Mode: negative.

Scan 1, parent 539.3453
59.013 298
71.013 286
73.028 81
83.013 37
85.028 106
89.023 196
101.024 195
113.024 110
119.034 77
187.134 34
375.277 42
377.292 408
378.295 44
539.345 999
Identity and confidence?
Formula candidates: C27H47N4O7- 0.18. Precursor loses C6H10O5 to 377.292. CE 27.5.

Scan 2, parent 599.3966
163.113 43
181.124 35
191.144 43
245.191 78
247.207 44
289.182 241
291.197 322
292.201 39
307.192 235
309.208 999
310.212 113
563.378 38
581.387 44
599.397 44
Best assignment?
Tentative composition C36H55O7-. (p = 0.81). CE 27.5.
Peaks: 163.113: C11H15O-; 191.144: C13H19O-; 245.191: C17H25O-; 247.207: C17H27O-; 289.182: C18H25O3-; 291.197: C18H27O3-; 307.192: C18H27O4-; 309.208: C18H29O4-; 581.387: C36H53O6-; 599.397: C36H55O7- precursor

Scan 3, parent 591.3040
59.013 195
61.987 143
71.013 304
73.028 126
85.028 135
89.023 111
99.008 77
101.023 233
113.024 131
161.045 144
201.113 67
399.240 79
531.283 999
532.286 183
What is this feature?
Formula candidates: C29H43N4O9- 0.13. Precursor loses C2H4O2 to 531.283. CE 27.5.

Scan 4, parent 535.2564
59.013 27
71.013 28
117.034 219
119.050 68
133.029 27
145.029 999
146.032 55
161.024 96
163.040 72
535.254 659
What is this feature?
Unknown. CE 27.5.

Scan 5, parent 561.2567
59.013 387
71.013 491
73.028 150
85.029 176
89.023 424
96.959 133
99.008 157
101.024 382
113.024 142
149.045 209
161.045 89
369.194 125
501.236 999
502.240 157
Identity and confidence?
Formula candidates: C27H37N4O9- 0.08. Precursor loses C2H4O2 to 501.236. CE 27.5.

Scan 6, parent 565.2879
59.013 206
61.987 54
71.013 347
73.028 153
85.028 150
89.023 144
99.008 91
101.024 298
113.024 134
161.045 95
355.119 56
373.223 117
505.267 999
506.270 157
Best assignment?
Formula candidates: C27H41N4O9- 0.10. Precursor loses C2H4O2 to 505.267. CE 27.5.

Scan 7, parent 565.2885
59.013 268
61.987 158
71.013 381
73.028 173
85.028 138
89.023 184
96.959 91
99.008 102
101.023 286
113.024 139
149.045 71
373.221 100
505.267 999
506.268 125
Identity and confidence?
Formula candidates: C27H41N4O9- 0.13. Precursor loses C2H4O2 to 505.267. CE 27.5.

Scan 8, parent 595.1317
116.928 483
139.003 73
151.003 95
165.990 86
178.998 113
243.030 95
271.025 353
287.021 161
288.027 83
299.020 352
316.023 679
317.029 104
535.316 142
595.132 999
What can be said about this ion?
Tentatively CC1OC(Oc2c(-c3cc(O)c(O)c(O)c3)oc3cc(O)cc(O)c3c2=O)C(OC2OCC(O)C(O)C2O)C(O)C1O or a related isomer (C26H28O16, [M-H]-). Class: Flavonoids. (p = 0.51). CE 27.5.
Peaks: 243.030: C13H7O5-; 288.027: C14H8O7-•; 316.023: C15H8O8-•; 595.132: C26H27O16- precursor

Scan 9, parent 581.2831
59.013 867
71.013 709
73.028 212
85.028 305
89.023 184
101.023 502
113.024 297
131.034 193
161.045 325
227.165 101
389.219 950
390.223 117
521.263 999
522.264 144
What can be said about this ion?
Formula candidates: C27H41N4O10- 0.12. Precursor loses C2H4O2 to 521.263. CE 27.5.

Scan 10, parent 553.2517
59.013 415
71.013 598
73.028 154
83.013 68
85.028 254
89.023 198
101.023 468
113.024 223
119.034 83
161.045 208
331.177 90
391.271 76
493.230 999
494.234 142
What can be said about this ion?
Formula candidates: C25H37N4O10- 0.11. Precursor loses C2H4O2 to 493.230. CE 27.5.

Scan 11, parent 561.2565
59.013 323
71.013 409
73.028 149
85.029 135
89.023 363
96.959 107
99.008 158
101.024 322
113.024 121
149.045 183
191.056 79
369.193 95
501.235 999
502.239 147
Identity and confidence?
Formula candidates: C27H37N4O9- 0.11. Precursor loses C2H4O2 to 501.235. CE 27.5.

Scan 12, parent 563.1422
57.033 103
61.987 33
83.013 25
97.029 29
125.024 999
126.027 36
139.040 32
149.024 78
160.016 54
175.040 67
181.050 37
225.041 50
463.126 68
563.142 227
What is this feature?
Tentative composition C26H27O14-. (p = 0.60). CE 27.5.
Peaks: 125.024: C6H5O3-; 149.024: C8H5O3-; 175.040: C10H7O3-; 225.041: C10H9O6-; 463.126: C22H23O11-; 563.142: C26H27O14- precursor

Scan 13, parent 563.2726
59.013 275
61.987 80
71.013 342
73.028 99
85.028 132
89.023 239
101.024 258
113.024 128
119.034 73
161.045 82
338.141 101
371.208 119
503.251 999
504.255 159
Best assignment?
Formula candidates: C27H39N4O9- 0.17. Precursor loses C2H4O2 to 503.251. CE 27.5.

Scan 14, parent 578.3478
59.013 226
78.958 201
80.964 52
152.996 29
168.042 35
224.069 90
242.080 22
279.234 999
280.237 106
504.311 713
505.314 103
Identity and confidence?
A weak lead: LPC 18:2, C26H50NO7P, [M+CH3COO]-. (p = 0.50). CE 27.5.
Peaks: 224.069: C7H15NO5P-; 279.234: C18H31O2-; 504.311: C25H47NO7P-

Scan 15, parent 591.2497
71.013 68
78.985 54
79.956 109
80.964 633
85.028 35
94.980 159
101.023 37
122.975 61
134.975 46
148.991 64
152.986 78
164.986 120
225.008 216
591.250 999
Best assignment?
Ion C27H43O12S-, likely [M-H]- of C27H44O12S; structure open. CE 27.5.

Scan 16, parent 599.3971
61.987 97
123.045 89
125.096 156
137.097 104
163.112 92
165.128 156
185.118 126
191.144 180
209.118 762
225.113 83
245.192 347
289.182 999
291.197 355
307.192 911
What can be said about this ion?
Tentative composition C36H55O7-. (p = 0.77). CE 27.5.
Peaks: 123.045: C7H7O2-; 137.097: C9H13O-; 163.112: C11H15O-; 165.128: C11H17O-; 185.118: C10H17O3-; 191.144: C13H19O-; 209.118: C12H17O3-; 225.113: C12H17O4-; 245.192: C17H25O-; 289.182: C18H25O3-; 291.197: C18H27O3-; 307.192: C18H27O4-

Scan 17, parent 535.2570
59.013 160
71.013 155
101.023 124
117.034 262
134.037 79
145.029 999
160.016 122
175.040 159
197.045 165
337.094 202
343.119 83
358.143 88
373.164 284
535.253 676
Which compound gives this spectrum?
Formula candidates: C29H35N4O6- 0.11. CE 27.5.

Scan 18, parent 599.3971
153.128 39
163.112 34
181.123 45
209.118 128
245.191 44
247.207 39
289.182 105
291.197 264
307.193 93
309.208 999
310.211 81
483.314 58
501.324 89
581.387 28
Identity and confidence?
Ion C36H55O7-, likely [M-H]- of C36H56O7; structure open. (p = 0.79). CE 27.5.
Peaks: 181.123: C11H17O2-; 209.118: C12H17O3-; 245.191: C17H25O-; 289.182: C18H25O3-; 291.197: C18H27O3-; 307.193: C18H27O4-; 309.208: C18H29O4-; 483.314: C30H43O5-; 501.324: C30H45O6-

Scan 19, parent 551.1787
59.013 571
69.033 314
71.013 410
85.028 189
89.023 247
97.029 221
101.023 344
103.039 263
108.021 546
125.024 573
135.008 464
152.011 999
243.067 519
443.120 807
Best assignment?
Formula candidates: C27H27N4O9- 0.11. Fragments with one fitting formula: 108.021 C4H2N3O-. CE 27.5.

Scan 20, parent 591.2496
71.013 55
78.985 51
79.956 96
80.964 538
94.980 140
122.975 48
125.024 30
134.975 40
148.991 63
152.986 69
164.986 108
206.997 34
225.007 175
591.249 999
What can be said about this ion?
Ion C27H43O12S-, likely [M-H]- of C27H44O12S; structure open. CE 27.5.

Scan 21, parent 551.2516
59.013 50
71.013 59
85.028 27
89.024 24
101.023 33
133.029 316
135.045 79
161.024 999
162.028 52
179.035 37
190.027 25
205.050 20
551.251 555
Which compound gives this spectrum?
Formula candidates: C29H35N4O7- 0.09. CE 27.5.

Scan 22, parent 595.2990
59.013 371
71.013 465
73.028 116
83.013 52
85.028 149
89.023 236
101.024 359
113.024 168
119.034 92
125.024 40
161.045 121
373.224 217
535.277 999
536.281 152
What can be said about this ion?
Formula candidates: C28H43N4O10- 0.15. Precursor loses C2H4O2 to 535.277. CE 27.5.

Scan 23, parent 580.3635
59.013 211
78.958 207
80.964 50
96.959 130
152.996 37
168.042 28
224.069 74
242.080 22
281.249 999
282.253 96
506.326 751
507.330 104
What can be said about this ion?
A weak lead: LPC 18:1, C26H52NO7P, [M+CH3COO]-. (p = 0.58). CE 27.5.
Peaks: 224.069: C7H15NO5P-; 281.249: C18H33O2-; 506.326: C25H49NO7P-

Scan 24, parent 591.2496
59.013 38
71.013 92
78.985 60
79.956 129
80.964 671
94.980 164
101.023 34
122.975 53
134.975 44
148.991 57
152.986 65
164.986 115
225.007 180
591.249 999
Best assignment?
Ion C27H43O12S-, likely [M-H]- of C27H44O12S; structure open. CE 27.5.

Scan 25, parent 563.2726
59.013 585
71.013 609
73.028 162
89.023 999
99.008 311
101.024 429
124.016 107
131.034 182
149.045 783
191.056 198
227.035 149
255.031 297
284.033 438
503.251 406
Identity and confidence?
Formula candidates: C27H39N4O9- 0.15. CE 27.5.

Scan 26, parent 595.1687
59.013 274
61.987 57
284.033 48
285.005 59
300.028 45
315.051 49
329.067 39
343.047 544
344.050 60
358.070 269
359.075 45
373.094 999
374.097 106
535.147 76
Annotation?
Ion C27H31O15-, likely [M+CH3COO]- of C25H28O13; structure open. (p = 0.87). CE 27.5.
Peaks: 315.051: C16H11O7-; 343.047: C17H11O8-; 358.070: C18H14O8-•; 373.094: C19H17O8-; 535.147: C25H27O13-

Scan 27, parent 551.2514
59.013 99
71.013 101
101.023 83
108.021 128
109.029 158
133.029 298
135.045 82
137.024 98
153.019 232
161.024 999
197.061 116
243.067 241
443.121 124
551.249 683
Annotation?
Formula candidates: C29H35N4O7- 0.10. Fragments with one fitting formula: 108.021 C4H2N3O-. CE 27.5.

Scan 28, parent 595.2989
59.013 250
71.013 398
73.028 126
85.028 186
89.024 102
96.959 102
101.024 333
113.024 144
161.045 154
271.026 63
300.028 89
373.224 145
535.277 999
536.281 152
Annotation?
Formula candidates: C28H43N4O10- 0.10. Precursor loses C2H4O2 to 535.277. CE 27.5.

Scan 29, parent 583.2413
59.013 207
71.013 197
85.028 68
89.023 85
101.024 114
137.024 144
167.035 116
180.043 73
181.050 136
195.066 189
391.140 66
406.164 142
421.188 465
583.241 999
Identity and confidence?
Precursor loses C6H10O5 to 421.188. CE 27.5.

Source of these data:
Source given for the study: Macadamia ternifolia
Instrument: Q Exactive
Data set: Reference metabolome of Macadamia ternifolia, several tissues, redundant spectra removed
